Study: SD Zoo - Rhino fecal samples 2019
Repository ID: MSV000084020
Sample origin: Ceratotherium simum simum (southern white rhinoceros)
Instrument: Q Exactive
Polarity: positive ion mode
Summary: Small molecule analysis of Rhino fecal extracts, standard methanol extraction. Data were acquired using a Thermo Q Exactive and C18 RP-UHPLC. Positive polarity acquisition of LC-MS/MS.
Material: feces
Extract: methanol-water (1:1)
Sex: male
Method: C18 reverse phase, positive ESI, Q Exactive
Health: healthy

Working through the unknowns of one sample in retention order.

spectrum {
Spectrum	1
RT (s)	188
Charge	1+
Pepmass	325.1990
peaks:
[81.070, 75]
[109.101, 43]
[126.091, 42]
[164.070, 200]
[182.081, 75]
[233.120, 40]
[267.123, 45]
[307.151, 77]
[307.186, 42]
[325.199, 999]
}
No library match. Formula: undetermined. By mass alone: 126.091 C7H12NO+, 109.101 C8H13+, 81.070 C6H9+.

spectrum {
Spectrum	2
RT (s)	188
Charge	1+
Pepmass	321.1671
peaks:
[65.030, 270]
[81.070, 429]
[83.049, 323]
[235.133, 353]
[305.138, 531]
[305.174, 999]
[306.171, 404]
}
Tentative composition C16H26NaO5+.

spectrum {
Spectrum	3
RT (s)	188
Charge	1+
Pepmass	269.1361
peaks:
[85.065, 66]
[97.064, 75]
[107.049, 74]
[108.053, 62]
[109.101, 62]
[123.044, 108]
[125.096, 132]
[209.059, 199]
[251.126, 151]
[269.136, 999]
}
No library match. Formula: undetermined. Losses from the precursor: H2O to 251.126. By mass alone: 125.096 C8H13O+, 123.044 C7H7O2+, 107.049 C7H7O+, 97.064 C6H9O+, 85.065 C5H9O+.

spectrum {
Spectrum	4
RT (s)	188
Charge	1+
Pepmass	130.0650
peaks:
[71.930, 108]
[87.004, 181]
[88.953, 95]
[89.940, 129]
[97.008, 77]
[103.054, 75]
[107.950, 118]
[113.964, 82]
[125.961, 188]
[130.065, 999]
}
Tentative composition C9H8N+.

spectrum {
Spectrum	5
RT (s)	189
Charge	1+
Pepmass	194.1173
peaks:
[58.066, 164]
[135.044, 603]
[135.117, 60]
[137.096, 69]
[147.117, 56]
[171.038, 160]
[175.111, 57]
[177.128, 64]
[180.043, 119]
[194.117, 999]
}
Likely formula C11H15NO2 ([M+H]+, ion C11H16NO2+). Estimated probability 0.84.

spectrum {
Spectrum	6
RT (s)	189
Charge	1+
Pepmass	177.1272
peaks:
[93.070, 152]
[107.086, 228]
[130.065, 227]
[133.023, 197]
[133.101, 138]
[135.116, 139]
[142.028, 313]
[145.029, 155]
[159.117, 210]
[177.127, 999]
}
The ion is C12H17O+. Estimated probability 0.99.

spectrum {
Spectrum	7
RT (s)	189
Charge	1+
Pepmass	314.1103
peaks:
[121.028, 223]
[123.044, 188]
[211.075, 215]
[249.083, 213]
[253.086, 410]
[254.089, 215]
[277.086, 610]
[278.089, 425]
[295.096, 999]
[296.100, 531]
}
Tentative composition C18H17O5+. The selected precursor is its M+1 isotope peak. Estimated probability 0.62.

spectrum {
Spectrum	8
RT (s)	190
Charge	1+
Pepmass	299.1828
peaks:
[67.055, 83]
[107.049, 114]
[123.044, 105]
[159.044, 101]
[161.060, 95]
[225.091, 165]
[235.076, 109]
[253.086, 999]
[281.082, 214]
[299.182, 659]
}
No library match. Formula: undetermined. By mass alone: 67.055 C5H7+.

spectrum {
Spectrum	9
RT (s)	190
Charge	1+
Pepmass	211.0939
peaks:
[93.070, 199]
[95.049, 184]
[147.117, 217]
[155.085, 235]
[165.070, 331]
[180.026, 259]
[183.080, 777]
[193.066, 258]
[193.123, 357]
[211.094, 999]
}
The ion is C9H16NaO4+. A better scan would help confirm this.

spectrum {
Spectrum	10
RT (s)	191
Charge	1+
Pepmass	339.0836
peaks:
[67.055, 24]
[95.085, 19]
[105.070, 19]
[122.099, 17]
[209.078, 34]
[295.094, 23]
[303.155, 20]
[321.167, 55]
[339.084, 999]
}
Tentative composition C17H16NaO6+.

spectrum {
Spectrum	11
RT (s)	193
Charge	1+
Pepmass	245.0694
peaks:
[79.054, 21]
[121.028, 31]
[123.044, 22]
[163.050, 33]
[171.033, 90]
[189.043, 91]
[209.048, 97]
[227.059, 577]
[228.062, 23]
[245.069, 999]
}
Reads as metal adduct ion. Estimated probability 0.92.

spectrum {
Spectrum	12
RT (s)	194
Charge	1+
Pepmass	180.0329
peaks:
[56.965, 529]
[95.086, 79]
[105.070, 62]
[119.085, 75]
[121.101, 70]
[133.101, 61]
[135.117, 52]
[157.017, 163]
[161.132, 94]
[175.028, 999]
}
Reads as calcium adduct ion (CaC7H10NO2+). Estimated probability 0.60.

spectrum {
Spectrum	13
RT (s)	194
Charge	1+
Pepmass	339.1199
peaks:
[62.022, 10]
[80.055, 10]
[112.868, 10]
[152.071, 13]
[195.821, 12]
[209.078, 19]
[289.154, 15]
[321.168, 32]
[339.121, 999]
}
Tentative composition C18H20NaO5+. A better scan would help confirm this.

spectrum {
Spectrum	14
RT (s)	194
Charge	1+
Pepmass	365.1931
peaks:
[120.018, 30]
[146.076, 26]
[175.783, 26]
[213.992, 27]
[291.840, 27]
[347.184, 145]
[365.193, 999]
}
Tentative composition C18H30NaO6+. Estimated probability 0.68.
Structure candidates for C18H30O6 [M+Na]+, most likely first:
  2,3-Dinor-6-keto-prostaglandin F1 a, CCCCCC(O)C=CC1C(O)CC(O)C1CC(=O)CCC(=O)O (27%)
  other (73%)

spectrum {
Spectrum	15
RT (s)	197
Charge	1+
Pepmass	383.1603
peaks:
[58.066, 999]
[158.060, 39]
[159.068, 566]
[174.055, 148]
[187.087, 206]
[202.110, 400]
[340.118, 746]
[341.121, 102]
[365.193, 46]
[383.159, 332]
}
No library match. Tentative formulas, best first: C21H23N2O5+ (score 0.27, explains 75%). By mass alone: 58.066 C3H8N+.

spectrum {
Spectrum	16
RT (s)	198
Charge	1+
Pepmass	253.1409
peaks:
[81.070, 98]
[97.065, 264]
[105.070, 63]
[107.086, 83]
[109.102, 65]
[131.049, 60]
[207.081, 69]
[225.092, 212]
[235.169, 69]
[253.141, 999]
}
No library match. Formula: undetermined. By mass alone: 109.102 C8H13+, 97.065 C6H9O+, 81.070 C6H9+.

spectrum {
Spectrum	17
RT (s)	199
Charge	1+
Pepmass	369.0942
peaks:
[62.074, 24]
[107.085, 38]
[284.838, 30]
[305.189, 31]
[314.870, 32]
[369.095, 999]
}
Tentative composition C18H18NaO7+. A better scan would help confirm this.

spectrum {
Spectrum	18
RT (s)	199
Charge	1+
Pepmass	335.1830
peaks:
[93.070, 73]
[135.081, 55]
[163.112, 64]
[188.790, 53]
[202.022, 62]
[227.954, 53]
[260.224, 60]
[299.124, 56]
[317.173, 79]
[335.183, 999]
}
Tentative composition C17H28NaO5+. A better scan would help confirm this.

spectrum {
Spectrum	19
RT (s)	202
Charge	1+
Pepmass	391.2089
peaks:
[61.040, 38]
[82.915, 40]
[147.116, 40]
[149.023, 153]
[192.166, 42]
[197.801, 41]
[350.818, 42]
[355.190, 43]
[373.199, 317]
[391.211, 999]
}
Likely formula C20H32O6 ([M+Na]+, ion C20H32NaO6+). A better scan would help confirm this. Estimated probability 0.82.

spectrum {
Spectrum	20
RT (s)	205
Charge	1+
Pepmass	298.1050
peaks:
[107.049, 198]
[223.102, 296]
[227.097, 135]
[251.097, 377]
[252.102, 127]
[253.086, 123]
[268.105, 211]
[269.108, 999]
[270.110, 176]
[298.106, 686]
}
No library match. Formula: undetermined. By mass alone: 107.049 C7H7O+.

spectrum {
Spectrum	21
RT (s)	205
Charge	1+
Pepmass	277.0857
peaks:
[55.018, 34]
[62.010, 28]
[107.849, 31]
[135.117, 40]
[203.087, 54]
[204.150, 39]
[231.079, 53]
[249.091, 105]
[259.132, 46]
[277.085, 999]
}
The ion is C18H13O3+. A better scan would help confirm this.

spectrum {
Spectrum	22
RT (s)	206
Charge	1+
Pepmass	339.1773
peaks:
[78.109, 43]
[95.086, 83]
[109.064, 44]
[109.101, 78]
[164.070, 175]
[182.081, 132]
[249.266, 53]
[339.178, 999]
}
Tentative composition C16H28NaO6+. A better scan would help confirm this.

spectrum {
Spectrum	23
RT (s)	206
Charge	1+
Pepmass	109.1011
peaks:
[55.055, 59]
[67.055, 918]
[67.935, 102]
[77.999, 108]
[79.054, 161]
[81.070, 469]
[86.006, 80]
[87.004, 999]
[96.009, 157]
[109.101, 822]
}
The ion is C8H13+. Estimated probability 1.00.

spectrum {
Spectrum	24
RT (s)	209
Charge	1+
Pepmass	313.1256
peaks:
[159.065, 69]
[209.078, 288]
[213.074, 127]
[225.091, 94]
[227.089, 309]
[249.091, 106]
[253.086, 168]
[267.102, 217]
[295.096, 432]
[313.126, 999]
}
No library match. Formula: undetermined. By mass alone: 159.065 C7H11O4+.

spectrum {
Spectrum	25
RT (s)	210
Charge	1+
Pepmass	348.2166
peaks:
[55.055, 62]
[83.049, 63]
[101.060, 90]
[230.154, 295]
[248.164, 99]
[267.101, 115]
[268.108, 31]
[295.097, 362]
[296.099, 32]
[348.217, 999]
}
Tentative composition C20H30NO4+. A better scan would help confirm this. Estimated probability 0.87.
Structure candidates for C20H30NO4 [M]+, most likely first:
  O=C(O)CCCCCCCC=Cc1cccc[n+]1CCCCC(=O)O (in silico) (11%)
  O=C(O)CCCCCCCC=Cc1ccc[n+](CCCCC(=O)O)c1 (in silico) (3%)
  other (86%)

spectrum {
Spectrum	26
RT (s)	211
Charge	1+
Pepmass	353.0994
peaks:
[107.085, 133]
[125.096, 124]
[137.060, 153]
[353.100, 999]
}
The ion is C18H18NaO6+. A better scan would help confirm this. Estimated probability 0.93.

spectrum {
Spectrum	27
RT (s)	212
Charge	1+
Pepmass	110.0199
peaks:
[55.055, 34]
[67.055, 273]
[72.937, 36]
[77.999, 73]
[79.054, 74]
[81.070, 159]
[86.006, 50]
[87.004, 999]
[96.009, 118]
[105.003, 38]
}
Reads as magnesium adduct ion (MgC2H4N3O+). A better scan would help confirm this. Estimated probability 0.90.

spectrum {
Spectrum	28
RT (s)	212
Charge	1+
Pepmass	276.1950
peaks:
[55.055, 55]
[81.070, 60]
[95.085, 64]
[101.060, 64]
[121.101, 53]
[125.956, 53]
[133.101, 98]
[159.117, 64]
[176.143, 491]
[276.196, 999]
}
Tentative composition C17H26NO2+. Estimated probability 0.79.

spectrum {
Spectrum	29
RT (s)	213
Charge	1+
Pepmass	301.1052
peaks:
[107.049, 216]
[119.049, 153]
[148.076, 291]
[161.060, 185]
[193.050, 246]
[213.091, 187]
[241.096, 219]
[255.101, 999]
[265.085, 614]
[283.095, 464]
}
Tentative composition C17H17O5+. This ion alone may not settle the call. Estimated probability 0.69.

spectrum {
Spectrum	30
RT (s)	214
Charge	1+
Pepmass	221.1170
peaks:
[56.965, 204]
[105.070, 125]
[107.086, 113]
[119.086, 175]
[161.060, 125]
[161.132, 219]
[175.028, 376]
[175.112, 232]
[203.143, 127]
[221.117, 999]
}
The ion is C13H17O3+. Estimated probability 0.95.

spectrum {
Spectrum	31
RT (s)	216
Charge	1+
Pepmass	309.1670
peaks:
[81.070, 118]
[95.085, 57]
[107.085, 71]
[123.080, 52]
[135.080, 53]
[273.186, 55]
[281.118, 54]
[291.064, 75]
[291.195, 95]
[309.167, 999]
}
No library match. Formula: undetermined. By mass alone: 123.080 C8H11O+, 107.085 C8H11+, 95.085 C7H11+, 81.070 C6H9+.

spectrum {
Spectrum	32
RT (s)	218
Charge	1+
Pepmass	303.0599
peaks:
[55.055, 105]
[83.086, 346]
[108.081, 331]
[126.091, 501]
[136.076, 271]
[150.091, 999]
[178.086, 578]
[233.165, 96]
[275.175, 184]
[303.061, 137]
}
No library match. Formula: undetermined. By mass alone: 136.076 C8H10NO+, 108.081 C7H10N+, 83.086 C6H11+, 55.055 C4H7+. Often a marker: 136.076 (tyrosine immonium); isomers are possible.

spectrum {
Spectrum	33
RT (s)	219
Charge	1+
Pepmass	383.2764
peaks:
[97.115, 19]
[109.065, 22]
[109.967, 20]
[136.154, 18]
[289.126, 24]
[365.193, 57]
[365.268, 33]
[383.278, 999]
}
Tentative composition C20H40NaO5+. A better scan would help confirm this.

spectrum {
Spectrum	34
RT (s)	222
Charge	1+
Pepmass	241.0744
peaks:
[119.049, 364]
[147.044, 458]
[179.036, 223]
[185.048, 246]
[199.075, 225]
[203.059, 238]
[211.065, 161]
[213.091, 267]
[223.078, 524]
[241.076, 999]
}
Reads as calcium adduct ion (CaC7H20NO3Cl+). Estimated probability 0.51.
